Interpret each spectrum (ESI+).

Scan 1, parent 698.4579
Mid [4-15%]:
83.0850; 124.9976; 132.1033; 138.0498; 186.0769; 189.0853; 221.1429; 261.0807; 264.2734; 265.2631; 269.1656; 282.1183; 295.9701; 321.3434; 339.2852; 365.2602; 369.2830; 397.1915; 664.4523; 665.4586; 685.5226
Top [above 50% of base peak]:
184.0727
Fragments with one fitting formula: 83.0850 C6H11+. It comes off at 7.7 min.

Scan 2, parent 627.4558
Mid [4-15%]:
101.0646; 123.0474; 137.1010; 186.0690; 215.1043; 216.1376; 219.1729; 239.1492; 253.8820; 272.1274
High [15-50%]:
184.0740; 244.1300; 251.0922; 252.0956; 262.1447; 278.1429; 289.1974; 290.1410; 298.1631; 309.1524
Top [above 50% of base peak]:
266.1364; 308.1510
Tentative formulas, best first: C34H63N2O8+ (score 0.14, explains 88%). It comes off at 9.4 min.

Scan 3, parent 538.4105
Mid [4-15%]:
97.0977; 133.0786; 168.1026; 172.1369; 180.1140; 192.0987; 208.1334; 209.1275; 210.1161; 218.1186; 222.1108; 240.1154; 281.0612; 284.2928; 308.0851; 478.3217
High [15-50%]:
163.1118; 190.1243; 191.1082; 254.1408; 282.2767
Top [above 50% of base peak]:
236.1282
Ion formula probably C31H56NO6+. Confidence 0.57. It comes off at 9.7 min.
Annotated peaks: 284.2928 C18H38NO+; 282.2767 C18H36NO+; 236.1282 C13H18NO3+; 222.1108 C12H16NO3+; 218.1186 C13H16NO2+; 208.1334 C12H18NO2+; 168.1026 C9H14NO2+; 163.1118 C11H15O+

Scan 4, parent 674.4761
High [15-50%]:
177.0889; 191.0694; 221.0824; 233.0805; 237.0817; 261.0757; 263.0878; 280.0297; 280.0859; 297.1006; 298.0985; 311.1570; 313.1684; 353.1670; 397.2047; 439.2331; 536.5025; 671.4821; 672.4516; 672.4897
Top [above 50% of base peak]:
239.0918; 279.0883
Tentative formulas, best first: C36H69NO8P+ (score 0.35, explains 92%). It comes off at 10.1 min.

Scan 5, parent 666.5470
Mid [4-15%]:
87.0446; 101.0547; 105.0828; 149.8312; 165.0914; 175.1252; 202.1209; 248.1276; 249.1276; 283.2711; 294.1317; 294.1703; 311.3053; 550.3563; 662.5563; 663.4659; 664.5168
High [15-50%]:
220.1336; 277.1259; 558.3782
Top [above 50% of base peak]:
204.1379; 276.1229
Fragments with one fitting formula: 87.0446 C4H7O2+. It comes off at 11.6 min.

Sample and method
Organism listed for the study: Homo sapiens
Mass spectrometer: maXis
Study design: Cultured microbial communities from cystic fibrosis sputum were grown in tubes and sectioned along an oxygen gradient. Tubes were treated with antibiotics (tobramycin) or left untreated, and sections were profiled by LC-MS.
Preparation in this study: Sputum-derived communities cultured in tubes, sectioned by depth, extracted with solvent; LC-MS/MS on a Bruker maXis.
Treatment: tobramycin
Material: sputum culture section
Dataset: 3D WinCF Tubes
Tags: cystic fibrosis
